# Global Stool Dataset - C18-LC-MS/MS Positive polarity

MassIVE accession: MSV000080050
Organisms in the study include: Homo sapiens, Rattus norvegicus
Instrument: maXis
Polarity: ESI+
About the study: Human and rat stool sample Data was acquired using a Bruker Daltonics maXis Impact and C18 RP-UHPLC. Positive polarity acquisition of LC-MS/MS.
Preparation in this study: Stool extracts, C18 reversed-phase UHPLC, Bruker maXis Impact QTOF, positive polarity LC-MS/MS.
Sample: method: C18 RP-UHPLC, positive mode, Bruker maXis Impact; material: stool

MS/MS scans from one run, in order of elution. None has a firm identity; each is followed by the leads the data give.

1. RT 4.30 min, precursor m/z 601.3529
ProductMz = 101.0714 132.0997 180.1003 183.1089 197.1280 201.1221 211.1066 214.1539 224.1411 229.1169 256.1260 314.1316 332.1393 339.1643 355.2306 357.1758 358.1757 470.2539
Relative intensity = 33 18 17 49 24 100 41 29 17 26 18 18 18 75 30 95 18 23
ann = [C4H9N2O+] - [C8H12N4O+•] [C4H15N4O4+] [C10H17N2O2+] [C9H17N2O3+] [C10H15N2O3+] [C10H20N3O2+] [C13H20O3+•] [C10H17N2O4+] - - [C8H22N5O9+] - - [C15H25N4O6+] - -
Annotation?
C27H49N6O9+; most likely C27H48N6O9 as [M+H]+. No structure assigned. Likely class: Carboxylic acids and derivatives. Confidence 0.87.

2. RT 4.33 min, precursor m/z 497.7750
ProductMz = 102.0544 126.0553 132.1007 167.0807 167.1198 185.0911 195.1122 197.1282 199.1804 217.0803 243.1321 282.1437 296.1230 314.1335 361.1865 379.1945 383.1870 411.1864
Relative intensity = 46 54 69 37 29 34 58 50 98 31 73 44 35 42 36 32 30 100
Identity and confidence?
Small ions: 126.0553 C6H8NO2+, 102.0544 C4H8NO2+.

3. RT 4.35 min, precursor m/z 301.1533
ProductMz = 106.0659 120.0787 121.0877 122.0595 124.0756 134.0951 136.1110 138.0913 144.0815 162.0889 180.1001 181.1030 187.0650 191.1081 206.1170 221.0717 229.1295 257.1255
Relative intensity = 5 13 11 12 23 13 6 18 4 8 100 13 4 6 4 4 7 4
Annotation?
Tentative composition C15H22N2NaO3+. A better scan would help confirm this.

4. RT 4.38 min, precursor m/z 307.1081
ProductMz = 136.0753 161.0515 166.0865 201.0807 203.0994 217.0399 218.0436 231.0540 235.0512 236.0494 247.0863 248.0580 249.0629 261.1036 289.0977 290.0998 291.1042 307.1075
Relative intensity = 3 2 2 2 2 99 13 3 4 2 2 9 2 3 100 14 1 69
ann = - - - - - [C11H6FN2O2+ (C4H10O2 lost)] - - - - - - - - [C15H14FN2O3+ (H2O lost)] - - [C15H16FN2O4+ precursor]
What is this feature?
C15H16FN2O4+; most likely C15H15FN2O4 as [M+H]+. No structure assigned. Confidence 0.88.

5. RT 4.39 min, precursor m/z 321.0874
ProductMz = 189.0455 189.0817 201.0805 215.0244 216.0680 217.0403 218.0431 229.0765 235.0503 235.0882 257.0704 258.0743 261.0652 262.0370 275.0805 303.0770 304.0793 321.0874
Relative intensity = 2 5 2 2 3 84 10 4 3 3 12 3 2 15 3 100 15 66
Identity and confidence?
Likely metal adduct ion. Confidence 0.70.

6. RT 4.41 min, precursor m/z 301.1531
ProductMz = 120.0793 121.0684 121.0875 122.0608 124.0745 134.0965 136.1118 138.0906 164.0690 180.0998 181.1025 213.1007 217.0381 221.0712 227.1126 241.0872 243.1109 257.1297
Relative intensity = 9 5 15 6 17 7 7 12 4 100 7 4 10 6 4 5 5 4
ann = - - [C8H11N+•] - [C7H10NO+] [C9H12N+] [C9H14N+] [C8H12NO+] - [C8H15NNaO2+] - [C13H13N2O+ (C2H9NaO2 lost)] - - - - - -
Identity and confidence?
Tentative composition C15H22N2NaO3+. A better scan would help confirm this. Confidence 0.79.
Ranked candidates for C15H22N2O3 [M+Na]+: N-(6-aminohexyl)-3-(3,4-dihydroxyphenyl)prop-2-enamide, NCCCCCCNC(=O)C=Cc1ccc(O)c(O)c1 (0.10); not listed (0.90)

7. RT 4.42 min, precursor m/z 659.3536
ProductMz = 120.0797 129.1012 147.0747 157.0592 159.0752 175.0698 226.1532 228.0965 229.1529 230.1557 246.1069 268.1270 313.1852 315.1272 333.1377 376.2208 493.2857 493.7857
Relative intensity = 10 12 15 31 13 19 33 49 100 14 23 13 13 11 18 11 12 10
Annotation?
Small ions: 159.0752 C6H11N2O3+, 120.0797 C8H10N+.

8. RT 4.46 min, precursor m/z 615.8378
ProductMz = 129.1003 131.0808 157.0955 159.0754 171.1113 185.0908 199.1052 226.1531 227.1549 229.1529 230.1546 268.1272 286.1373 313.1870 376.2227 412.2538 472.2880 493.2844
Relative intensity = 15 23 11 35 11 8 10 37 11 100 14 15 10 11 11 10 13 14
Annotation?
Small ions: 159.0754 C6H11N2O3+, 131.0808 C5H11N2O2+.

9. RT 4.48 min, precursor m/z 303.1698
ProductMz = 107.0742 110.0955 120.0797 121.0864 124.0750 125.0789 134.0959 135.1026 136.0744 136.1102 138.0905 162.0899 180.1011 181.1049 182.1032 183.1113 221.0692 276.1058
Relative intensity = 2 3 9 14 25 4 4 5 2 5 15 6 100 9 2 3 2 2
ann = - - [C8H10N+] [C5H13O3+] [C7H10NO+] - - - - - [C8H12NO+] [C10H12NO+] [C10H14NO2+] - - - - -
Best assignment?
Tentative composition C17H23N2O3+. Confidence 0.53.

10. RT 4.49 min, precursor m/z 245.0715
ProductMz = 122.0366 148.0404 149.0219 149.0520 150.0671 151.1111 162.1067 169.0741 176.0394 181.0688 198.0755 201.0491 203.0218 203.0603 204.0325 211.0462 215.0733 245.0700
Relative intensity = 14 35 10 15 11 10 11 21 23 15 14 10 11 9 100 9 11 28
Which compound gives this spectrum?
Composition C13H10FN2O2+; not identified further. Another ion of the same compound would help confirm this.

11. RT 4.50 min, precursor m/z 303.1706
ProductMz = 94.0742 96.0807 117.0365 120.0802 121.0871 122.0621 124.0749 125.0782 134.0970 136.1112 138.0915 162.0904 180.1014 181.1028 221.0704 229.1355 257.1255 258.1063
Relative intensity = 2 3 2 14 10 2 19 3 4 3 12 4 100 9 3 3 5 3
ann = - - - [C8H10N+] - - [C7H10NO+] - - - [C8H12NO+] [C10H12NO+] [C10H14NO2+] - - - - -
What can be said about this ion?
Tentative composition C17H23N2O3+. Confidence 0.53.

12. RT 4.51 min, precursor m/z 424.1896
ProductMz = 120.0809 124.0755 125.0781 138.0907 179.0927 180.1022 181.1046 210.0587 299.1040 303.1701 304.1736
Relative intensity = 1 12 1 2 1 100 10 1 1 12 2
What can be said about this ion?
Candidate ion formulas, none certain: C20H30N3O5S+, score 0.28. Small ions: 124.0755 C7H10NO+.

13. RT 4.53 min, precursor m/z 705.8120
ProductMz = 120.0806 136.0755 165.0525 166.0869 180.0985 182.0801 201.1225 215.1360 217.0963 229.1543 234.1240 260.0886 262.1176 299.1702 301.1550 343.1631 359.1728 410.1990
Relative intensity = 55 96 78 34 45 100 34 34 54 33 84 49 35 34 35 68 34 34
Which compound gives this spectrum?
Small ions: 136.0755 C8H10NO+, 120.0806 C8H10N+. Often a marker: 136.0755 (tyrosine immonium), 120.0806 (phenylalanine immonium); isomers are possible.

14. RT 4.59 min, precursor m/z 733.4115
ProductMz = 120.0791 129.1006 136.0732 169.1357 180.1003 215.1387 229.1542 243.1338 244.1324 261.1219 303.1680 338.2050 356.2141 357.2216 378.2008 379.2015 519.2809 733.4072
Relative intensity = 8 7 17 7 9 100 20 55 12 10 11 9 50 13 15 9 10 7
ann = - - - - - [C10H19N2O3+] [C11H21N2O3+] - [C15H18NO2+] [C14H17N2O3+] - - - - [C19H28N3O5+] [C23H27N2O3+] [C26H39N4O7+] -
Annotation?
C36H57N6O10+; most likely C36H56N6O10 as [M+H]+. No structure assigned. Confidence 0.84.

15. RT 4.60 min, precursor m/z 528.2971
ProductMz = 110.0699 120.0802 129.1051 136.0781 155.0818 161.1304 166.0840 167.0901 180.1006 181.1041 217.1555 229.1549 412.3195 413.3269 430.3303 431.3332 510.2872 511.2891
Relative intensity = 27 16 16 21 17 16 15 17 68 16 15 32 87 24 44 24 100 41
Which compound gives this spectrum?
Tentative composition C27H46NO7S+.

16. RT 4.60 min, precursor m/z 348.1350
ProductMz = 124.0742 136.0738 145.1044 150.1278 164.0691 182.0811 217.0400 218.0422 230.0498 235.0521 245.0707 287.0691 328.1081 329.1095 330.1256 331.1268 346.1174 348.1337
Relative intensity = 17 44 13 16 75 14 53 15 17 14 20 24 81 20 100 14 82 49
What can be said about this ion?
Candidate ion formulas, none certain: C18H23NO4P+, score 0.95. Top candidate: [M+H]+ of C18H22NO4P. Under C18H23NO4P+: fragments: 330.1256 C18H21NO3P+, 235.0521 C12H12O3P+, 150.1278 C10H16N+.

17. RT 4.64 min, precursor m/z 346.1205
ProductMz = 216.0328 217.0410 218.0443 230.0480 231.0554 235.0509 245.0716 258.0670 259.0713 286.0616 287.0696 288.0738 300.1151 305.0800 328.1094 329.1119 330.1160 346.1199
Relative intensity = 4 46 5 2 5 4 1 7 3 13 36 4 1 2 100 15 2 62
ann = - [C11H6FN2O2+] - - - [C11H8FN2O3+] - [C13H9FN3O2+ (C4H8O2 lost)] - [C14H9FN3O3+ (C3H8O lost)] [C16H12FO4+ (CH5N3 lost)] - - - [C17H15FN3O3+ (H2O lost)] - - [C17H17FN3O4+ precursor]
Best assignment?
Likely 3-oxociprofloxacin, O=C1CN(c2cc3c(cc2F)c(=O)c(C(=O)O)cn3C2CC2)CCN1 (C17H16FN3O4, [M+H]+). Confidence 0.72.
Ranked candidates for C17H16FN3O4 [M+H]+: 3-oxociprofloxacin, O=C1CN(c2cc3c(cc2F)c(=O)c(C(=O)O)cn3C2CC2)CCN1 (0.72); not listed (0.28)

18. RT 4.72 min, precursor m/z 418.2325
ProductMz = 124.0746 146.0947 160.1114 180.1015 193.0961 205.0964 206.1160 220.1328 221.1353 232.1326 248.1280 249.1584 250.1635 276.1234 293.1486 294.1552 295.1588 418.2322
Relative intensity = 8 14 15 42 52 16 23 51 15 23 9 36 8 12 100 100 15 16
ann = [C7H10NO+] - [C11H14N+] [C10H14NO2+] [C10H13N2O2+] [C11H13N2O2+] [C12H16NO2+] [C13H18NO2+] - [C14H18NO2+] [C14H18NO3+] [C14H21N2O2+] - [C15H18NO4+] [C15H21N2O4+] [C15H22N2O4+•] - [C22H32N3O5+ precursor]
Annotation?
Tentative composition C22H32N3O5+. Confidence 0.53.

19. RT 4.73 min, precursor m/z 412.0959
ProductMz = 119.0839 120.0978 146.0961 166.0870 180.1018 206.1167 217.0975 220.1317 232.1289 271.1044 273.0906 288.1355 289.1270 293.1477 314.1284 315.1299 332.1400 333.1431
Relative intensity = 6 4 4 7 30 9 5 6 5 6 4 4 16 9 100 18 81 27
ann = - - - [C6H13FNO3+] - [C12H16NO2+] - [C13H18NO2+] - - - - - - [C17H17FN3O2+ (H2O4S lost)] - [C17H19FN3O3+ (SO3 lost)] -
What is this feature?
Likely sulfociprofloxacin, O=C(O)c1cn(C2CC2)c2cc(N3CCN(S(=O)(=O)O)CC3)c(F)cc2c1=O (C17H18FN3O6S, [M+H]+). A better scan would help confirm this. Confidence 0.72.
Ranked candidates for C17H18FN3O6S [M+H]+: sulfociprofloxacin, O=C(O)c1cn(C2CC2)c2cc(N3CCN(S(=O)(=O)O)CC3)c(F)cc2c1=O (0.72); not listed (0.28)

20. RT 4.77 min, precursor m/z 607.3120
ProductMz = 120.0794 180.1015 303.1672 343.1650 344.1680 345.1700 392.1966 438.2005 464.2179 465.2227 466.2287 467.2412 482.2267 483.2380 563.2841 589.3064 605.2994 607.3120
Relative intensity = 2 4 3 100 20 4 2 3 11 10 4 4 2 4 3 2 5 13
ann = - [C10H14NO2+] - [C19H23N2O4+] - - - - - - - - - [C28H35O7+] - - - [C33H43N4O7+ precursor]
What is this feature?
C33H43N4O7+; most likely C33H42N4O7 as [M+H]+. No structure assigned. Likely class: Tetrapyrroles and derivatives. Confidence 0.82.

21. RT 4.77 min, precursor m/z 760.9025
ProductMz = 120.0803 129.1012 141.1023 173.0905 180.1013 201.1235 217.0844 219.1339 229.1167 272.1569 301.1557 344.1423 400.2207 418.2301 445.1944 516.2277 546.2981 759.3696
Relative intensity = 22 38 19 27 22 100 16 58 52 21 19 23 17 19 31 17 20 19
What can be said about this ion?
Small ions: 141.1023 C7H13N2O+, 120.0803 C8H10N+. Often a marker: 120.0803 (phenylalanine immonium); isomers are possible.

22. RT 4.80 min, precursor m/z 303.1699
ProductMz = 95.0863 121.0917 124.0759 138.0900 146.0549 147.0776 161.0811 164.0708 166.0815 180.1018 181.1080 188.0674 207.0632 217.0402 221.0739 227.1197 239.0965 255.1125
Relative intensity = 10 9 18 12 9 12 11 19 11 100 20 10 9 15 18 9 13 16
ann = - - [C7H10NO+] [C8H12NO+] - - - [C9H10NO2+] - [C10H14NO2+] - - - - - - - [C15H15N2O2+ (C2H8O lost)]
Best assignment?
C17H23N2O3+; most likely C17H22N2O3 as [M+H]+. No structure assigned. Confidence 0.77.

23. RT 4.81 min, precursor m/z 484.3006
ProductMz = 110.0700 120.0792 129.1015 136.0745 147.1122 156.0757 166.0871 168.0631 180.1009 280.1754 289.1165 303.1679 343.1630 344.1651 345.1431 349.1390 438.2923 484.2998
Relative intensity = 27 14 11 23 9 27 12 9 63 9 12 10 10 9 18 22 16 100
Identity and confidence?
Small ions: 156.0757 C6H10N3O2+, 147.1122 C6H15N2O2+.

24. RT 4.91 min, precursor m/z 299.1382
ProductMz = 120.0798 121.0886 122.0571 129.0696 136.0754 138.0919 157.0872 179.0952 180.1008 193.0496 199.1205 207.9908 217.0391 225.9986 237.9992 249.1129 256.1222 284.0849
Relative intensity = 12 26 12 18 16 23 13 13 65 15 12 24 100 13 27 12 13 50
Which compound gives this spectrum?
Small ions: 136.0754 C8H10NO+, 129.0696 C10H9+, 120.0798 C8H10N+. Often a marker: 136.0754 (tyrosine immonium); isomers are possible.

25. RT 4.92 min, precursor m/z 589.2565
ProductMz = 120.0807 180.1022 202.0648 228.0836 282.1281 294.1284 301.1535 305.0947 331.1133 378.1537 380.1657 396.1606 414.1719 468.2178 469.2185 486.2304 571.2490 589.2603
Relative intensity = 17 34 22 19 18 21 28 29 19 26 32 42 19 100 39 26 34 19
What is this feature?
Candidate ion formulas, none certain: C26H41N2O13+, score 0.09. Small ions: 120.0807 C8H10N+. Often a marker: 120.0807 (phenylalanine immonium); isomers are possible.
